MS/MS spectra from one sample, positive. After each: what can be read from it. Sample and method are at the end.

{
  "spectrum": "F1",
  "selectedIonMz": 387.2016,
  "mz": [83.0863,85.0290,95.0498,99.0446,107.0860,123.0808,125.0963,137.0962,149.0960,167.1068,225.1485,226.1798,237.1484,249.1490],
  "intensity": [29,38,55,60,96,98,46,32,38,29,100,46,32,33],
  "annotation": ["C6H11+","C4H5O2+","C6H7O+","C5H7O2+","C8H11+","C8H11O+","C8H13O+","C9H13O+","C10H13O+","C10H15O2+","C13H21O3+","","C14H21O3+","C15H21O3+"]
}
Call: Ion C19H31O8+, likely [M+H]+ of C19H30O8; structure open. Confidence 0.84. Energy setting: 27.5.
Chance of each structure for C19H30O8 [M+H]+: CC(=O)C=CC12OC1(C)CC(OC1OC(CO)C(O)C(O)C1O)CC2(C)C, p=7%; CC(=O)C=CC12OC(CC1(C)C)CC2(C)OC1OC(CO)C(O)C(O)C1O, p=3%; something else, p=90%

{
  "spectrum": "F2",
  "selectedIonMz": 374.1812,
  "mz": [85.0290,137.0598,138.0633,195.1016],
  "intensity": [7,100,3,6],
  "annotation": ["C4H5O2+","C8H9O2+","","C11H15O3+"]
}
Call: Tentatively Zingerone I(2)-glucopyranoside, COc1cc(CCC(C)=O)ccc1OC1OC(CO)C(O)C(O)C1O or a related isomer (C17H24O8, [M+NH4]+). Class: Organooxygen compounds. Confidence 0.68. Energy setting: 27.5.
Chance of each structure for C17H24O8 [M+NH4]+: Zingerone I(2)-glucopyranoside, COc1cc(CCC(C)=O)ccc1OC1OC(CO)C(O)C(O)C1O, p=68%; something else, p=32%

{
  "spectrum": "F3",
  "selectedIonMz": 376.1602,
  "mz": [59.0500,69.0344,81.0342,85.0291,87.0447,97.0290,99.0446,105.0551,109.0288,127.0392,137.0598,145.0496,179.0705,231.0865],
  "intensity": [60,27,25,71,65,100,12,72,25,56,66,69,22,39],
  "annotation": ["C3H7O+","C4H5O+","C5H5O+","C4H5O2+","C4H7O2+","C5H5O2+","C5H7O2+","C4H9O3+","C6H5O2+","C6H7O3+","C8H9O2+","C6H9O4+","C10H11O3+","C10H15O6+"]
}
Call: Tentatively CC(CO)C(=O)OCC1OC(Oc2ccc(O)cc2)C(O)C(O)C1O or a related isomer (C16H22O9, [M+NH4]+). Confidence 0.51. Energy setting: 27.5.
Chance of each structure for C16H22O9 [M+NH4]+: CC(CO)C(=O)OCC1OC(Oc2ccc(O)cc2)C(O)C(O)C1O, p=28%; CC(C)(O)C(=O)OCC1OC(Oc2ccc(O)cc2)C(O)C(O)C1O (in silico), p=4%; something else, p=68%

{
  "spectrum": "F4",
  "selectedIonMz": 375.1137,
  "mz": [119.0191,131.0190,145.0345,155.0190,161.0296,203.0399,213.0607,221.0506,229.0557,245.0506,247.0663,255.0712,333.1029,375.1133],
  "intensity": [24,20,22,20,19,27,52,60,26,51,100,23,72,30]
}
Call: Precursor loses C2H2O to 333.1029, C6H10O4 to 229.0557, C6H10O5 to 213.0607. Energy setting: 27.5.

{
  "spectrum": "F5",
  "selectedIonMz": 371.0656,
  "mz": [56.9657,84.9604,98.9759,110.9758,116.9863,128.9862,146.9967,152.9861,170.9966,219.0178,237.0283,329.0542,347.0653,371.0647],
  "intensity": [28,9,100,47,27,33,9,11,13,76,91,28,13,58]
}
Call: Precursor loses C2H2O to 329.0542. Ranked ion formulas (unconfirmed): C12H21O9P2+ (score 0.49, explains 89%). Energy setting: 27.5.

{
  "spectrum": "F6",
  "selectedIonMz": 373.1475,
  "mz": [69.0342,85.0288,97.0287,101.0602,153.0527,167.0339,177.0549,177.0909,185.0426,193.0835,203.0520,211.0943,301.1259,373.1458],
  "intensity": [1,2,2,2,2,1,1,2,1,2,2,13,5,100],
  "annotation": ["C4H5O+","C4H5O2+","C5H5O2+","C5H9O2+","C6H10NaO3+","C8H7O4+","C10H9O3+","C11H13O2+","C6H10NaO5+","C9H14NaO3+","C6H12NaO6+","C9H16NaO4+","C12H22NaO7+ (loss of C3H4O2)","C15H26NaO9+ (precursor)"]
}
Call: Ion C15H26NaO9+, likely [M+Na]+ of C15H26O9; structure open. Confidence 0.72. Energy setting: 27.5.

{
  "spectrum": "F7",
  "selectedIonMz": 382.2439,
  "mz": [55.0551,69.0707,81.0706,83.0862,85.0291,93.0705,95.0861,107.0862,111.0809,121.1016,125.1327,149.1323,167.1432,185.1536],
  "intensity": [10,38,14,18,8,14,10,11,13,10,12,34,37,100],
  "annotation": ["C4H7+","C5H9+","C6H9+","C6H11+","C4H5O2+","C7H9+","C7H11+","C8H11+","C7H11O+","C9H13+","C9H17+","C11H17+","C11H19O+","C11H21O2+"]
}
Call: Ion formula probably C17H36NO8+. Confidence 0.61. Energy setting: 27.5.

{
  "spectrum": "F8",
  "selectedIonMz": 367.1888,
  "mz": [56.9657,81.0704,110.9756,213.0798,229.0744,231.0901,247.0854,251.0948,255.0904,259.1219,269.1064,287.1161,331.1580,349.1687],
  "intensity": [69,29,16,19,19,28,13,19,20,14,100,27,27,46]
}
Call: Reads as metal adduct ion. Confidence 0.54. Energy setting: 27.5.

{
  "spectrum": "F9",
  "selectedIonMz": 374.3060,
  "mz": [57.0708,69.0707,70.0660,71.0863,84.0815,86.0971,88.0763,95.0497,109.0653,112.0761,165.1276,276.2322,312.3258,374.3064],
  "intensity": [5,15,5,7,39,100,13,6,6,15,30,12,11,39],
  "annotation": ["C4H9+","C5H9+","C4H8N+","C5H11+","C5H10N+","C5H12N+","C4H10NO+","C6H7O+","C7H9O+","C6H10NO+","C11H17O+","C18H30NO+ (loss of C6H10O)","","C24H40NO2+ (precursor)"]
}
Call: Ion formula probably C24H40NO2+. Confidence 0.63. Energy setting: 27.5.

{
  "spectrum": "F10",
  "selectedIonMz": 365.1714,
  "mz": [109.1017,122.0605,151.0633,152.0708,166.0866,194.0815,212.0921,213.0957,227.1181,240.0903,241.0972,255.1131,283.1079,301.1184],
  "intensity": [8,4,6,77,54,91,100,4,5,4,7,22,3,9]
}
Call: Low-mass fragments fit 166.0866 C9H12NO2+, 152.0708 C8H10NO2+, 109.1017 C8H13+. Ranked ion formulas (unconfirmed): C18H25N2O6+ (score 0.16, explains 79%). Energy setting: 27.5.

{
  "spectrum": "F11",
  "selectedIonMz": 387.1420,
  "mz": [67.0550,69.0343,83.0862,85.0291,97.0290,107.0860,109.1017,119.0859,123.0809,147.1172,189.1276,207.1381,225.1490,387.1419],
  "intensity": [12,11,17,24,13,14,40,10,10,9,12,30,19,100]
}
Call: Low-mass fragments fit 147.1172 C11H15+, 123.0809 C8H11O+, 119.0859 C9H11+, 109.1017 C8H13+, 107.0860 C8H11+, 97.0290 C5H5O2+. Energy setting: 27.5.

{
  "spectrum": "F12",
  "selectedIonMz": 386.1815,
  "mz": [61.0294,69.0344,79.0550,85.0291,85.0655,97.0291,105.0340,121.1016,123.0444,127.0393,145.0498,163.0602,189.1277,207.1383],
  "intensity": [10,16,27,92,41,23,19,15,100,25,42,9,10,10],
  "annotation": ["C2H5O2+","C4H5O+","C6H7+","C4H5O2+","C5H9O+","C5H5O2+","C7H5O+","C9H13+","C7H7O2+","C6H7O3+","C6H9O4+","C6H11O5+","C13H17O+","C13H19O2+"]
}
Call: Tentatively CC(=CCOC(=O)c1ccccc1)COC1OC(CO)C(O)C(O)C1O or a related isomer (C18H24O8, [M+NH4]+). Class: Fatty Acyls. Confidence 0.51. Energy setting: 27.5.

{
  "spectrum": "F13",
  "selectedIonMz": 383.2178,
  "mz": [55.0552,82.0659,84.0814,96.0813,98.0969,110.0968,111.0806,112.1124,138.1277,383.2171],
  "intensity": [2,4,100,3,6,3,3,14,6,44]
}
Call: Low-mass fragments fit 138.1277 C9H16N+, 112.1124 C7H14N+, 98.0969 C6H12N+. Energy setting: 27.5.

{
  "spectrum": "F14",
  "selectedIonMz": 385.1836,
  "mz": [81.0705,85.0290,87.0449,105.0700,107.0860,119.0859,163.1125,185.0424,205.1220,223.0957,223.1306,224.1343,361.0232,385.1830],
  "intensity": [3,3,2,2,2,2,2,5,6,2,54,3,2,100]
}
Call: Precursor loses C6H10O5 to 223.1306. Low-mass fragments fit 85.0290 C4H5O2+. Ranked ion formulas (unconfirmed): C17H30NaO8+ (score 0.23, explains 61%). Energy setting: 27.5.

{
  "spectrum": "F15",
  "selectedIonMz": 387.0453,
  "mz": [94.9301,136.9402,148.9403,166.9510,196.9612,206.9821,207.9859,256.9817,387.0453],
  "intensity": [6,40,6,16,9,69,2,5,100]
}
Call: Reads as inorganic or metal-containing ion. Confidence 0.65. Energy setting: 27.5.

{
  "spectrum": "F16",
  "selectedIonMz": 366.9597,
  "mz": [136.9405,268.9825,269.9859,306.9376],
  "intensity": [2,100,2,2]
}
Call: Reads as inorganic or metal-containing ion. Confidence 0.65. Energy setting: 27.5.

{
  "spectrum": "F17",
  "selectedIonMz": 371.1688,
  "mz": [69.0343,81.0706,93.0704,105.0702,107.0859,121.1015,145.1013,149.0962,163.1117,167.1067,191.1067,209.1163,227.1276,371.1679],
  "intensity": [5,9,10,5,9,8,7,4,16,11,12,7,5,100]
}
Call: Precursor loses C6H10O5 to 209.1163. Ranked ion formulas (unconfirmed): C18H27O8+ (score 0.56, explains 81%). The first would be C18H26O8 as [M+H]+. Assuming C18H27O8+: fragments: 227.1276 C12H19O4+, 209.1163 C12H17O3+, 191.1067 C12H15O2+, 167.1067 C10H15O2+, 163.1117 C11H15O+, 149.0962 C10H13O+, 145.1013 C11H13+, 121.1015 C9H13+, 107.0859 C8H11+, 105.0702 C8H9+, 93.0704 C7H9+, 81.0706 C6H9+, 69.0343 C4H5O+. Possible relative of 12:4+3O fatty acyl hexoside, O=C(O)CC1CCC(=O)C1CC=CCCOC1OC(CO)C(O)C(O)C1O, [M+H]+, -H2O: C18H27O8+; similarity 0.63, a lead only. Energy setting: 27.5.

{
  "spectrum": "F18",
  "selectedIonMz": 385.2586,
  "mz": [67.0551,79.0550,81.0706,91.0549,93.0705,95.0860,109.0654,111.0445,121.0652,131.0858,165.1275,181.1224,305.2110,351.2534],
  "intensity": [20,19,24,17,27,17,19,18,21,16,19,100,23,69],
  "annotation": ["C5H7+","C6H7+","C6H9+","C7H7+","C7H9+","C7H11+","C7H9O+","C6H7O2+","C8H9O+","C10H11+","C11H17O+","C11H17O2+","C19H29O3+ (loss of C2H8O3)",""]
}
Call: Ion C21H37O6+, likely [M+H]+ of C21H36O6; structure open. Confidence 0.80. Energy setting: 27.5.

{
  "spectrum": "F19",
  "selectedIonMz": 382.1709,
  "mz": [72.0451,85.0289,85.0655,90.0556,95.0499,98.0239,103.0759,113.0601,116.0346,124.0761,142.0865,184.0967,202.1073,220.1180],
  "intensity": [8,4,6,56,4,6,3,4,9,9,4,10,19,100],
  "annotation": ["C3H6NO+","","C5H9O+","C3H8NO2+","","C4H4NO2+","","","C4H6NO3+","C7H10NO+","C7H12NO2+","C9H14NO3+","C9H16NO4+","C9H18NO5+"]
}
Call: Tentatively CC(C)(COC1OC(CO)C(O)C(O)C1O)C(O)C(=O)NCCC(=O)O or a related isomer (C15H27NO10, [M+H]+). Class: Fatty Acyls. Confidence 0.67. Energy setting: 27.5.
Chance of each structure for C15H27NO10 [M+H]+: CC(C)(COC1OC(CO)C(O)C(O)C1O)C(O)C(=O)NCCC(=O)O, p=23%; something else, p=77%

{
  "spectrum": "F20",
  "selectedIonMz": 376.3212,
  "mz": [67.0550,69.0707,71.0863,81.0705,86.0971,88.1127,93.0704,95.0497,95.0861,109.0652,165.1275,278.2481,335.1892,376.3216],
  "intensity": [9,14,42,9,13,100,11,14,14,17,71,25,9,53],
  "annotation": ["C5H7+","C5H9+","C5H11+","C6H9+","C5H12N+","C5H14N+","C7H9+","C6H7O+","C7H11+","C7H9O+","C11H17O+","C18H32NO+ (loss of C6H10O)","","C24H42NO2+ (precursor)"]
}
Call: Ion C24H42NO2+, likely [M+H]+ of C24H41NO2; structure open. Confidence 0.75. Energy setting: 27.5.

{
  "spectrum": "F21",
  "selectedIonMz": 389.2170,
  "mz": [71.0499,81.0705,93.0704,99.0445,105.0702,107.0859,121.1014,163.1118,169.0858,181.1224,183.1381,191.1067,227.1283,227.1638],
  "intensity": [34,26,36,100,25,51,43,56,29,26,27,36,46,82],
  "annotation": ["C4H7O+","C6H9+","C7H9+","C5H7O2+","C8H9+","C8H11+","C9H13+","C11H15O+","C9H13O3+","C11H17O2+","C11H19O2+","C12H15O2+","C12H19O4+","C13H23O3+"]
}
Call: Ion C19H33O8+, likely [M+H]+ of C19H32O8; structure open. Confidence 0.86. Energy setting: 27.5.

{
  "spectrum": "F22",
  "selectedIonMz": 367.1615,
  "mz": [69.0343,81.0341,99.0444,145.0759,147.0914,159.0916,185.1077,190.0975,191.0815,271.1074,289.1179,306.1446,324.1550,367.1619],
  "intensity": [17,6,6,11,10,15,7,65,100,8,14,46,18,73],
  "annotation": ["C4H5O+","C5H5O+","C5H7O2+","C9H9N2+","C9H11N2+","C10H11N2+","C12H13N2+","C10H12N3O+","C10H11N2O2+","C15H15N2O3+ (loss of CH8N2O3)","C15H17N2O4+ (loss of CH6N2O2)","C15H20N3O4+ (loss of CH3NO2)","C15H22N3O5+ (loss of HNCO)","C16H23N4O6+ (precursor)"]
}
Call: Ion C16H23N4O6+, likely [M+H]+ of C16H22N4O6; structure open. Confidence 0.74. Energy setting: 27.5.

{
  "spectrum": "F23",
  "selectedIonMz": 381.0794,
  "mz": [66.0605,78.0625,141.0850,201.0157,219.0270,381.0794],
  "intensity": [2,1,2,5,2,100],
  "annotation": ["","","","C9H6NaO4+","C9H8NaO5+","C15H18NaO10+ (precursor)"]
}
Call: Ion formula probably C15H18NaO10+. Confidence 0.89. Energy setting: 27.5.

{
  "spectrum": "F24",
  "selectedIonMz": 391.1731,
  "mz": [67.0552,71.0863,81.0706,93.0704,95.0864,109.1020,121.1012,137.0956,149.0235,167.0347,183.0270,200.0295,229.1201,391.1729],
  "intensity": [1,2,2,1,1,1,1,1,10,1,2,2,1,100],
  "annotation": ["C5H7+","C5H11+","C6H9+","C7H9+","C7H11+","C8H13+","C9H13+","C9H13O+","C8H5O3+","C8H7O4+","C6H8NaO5+","","C13H18NaO2+","C19H28NaO7+ (precursor)"]
}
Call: Ion formula probably C19H28NaO7+. The call may need more than this one scan. Confidence 0.52. Energy setting: 27.5.

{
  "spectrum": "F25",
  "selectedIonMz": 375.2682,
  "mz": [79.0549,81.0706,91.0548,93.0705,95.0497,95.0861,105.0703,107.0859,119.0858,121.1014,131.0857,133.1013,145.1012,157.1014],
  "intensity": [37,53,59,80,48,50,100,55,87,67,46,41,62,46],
  "annotation": ["C6H7+","C6H9+","C7H7+","C7H9+","C6H7O+","C7H11+","C8H9+","C8H11+","C9H11+","C9H13+","C10H11+","C10H13+","C11H13+","C12H13+"]
}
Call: Ion formula probably C27H35O+. Confidence 0.74. Energy setting: 27.5.
Chance of each structure: 3-hydroxy-10'-apo-alpha-carotenal, CC(C=CC=O)=CC=CC=C(C)C=CC=C(C)C=CC1C(C)=CC(O)CC1(C)C as [M+H-H2O]+, p=13%; CC(C=CC=O)=CC=CC=C(C)C=CC=C(C)C=CC1C(C)=CC=CC1(C)C as [M+H]+ (in silico), p=9%; something else, p=78%

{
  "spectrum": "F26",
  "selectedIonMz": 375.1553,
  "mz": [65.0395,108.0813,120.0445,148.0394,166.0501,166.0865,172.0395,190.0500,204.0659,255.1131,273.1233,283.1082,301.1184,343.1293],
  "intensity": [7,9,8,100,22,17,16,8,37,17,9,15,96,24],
  "annotation": ["C5H5+","C7H10N+","C7H6NO+","C8H6NO2+","C8H8NO3+","C9H12NO2+","C10H6NO2+","C10H8NO3+","C11H10NO3+","C15H15N2O2+","C15H17N2O3+","C16H15N2O3+ (loss of C3H8O3)","C16H17N2O4+ (loss of C3H6O2)","C18H19N2O5+ (loss of CH4O)"]
}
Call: Ion C19H23N2O6+, likely [M+H]+ of C19H22N2O6; structure open. Confidence 0.84. Energy setting: 27.5.

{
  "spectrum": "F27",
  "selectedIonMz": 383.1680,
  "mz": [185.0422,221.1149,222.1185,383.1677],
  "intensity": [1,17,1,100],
  "annotation": ["C6H10NaO5+","C11H18NaO3+","","C17H28NaO8+ (precursor)"]
}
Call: Ion C17H28NaO8+, likely [M+Na]+ of C17H28O8; structure open. Confidence 0.79. Energy setting: 27.5.

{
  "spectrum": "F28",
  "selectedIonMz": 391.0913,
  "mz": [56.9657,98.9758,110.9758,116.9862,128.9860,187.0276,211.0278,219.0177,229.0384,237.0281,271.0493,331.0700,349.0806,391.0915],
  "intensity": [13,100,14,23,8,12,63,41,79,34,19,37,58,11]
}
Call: Likely calcium adduct ion: CaC14H23O10+. Confidence 0.69. Energy setting: 27.5.

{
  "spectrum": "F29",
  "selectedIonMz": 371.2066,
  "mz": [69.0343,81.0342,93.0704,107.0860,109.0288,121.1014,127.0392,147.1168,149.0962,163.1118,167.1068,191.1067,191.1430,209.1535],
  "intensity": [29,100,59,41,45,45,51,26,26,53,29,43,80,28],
  "annotation": ["C4H5O+","C5H5O+","C7H9+","C8H11+","C6H5O2+","C9H13+","C6H7O3+","C11H15+","C10H13O+","C11H15O+","C10H15O2+","C12H15O2+","C13H19O+","C13H21O2+"]
}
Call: Ion formula probably C19H31O7+. Confidence 0.78. Energy setting: 27.5.

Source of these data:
Source given for the study: Bergenia purpurascens
MS platform: Q Exactive
Study: Reference metabolome of Bergenia purpurascens, several tissues, redundant spectra removed
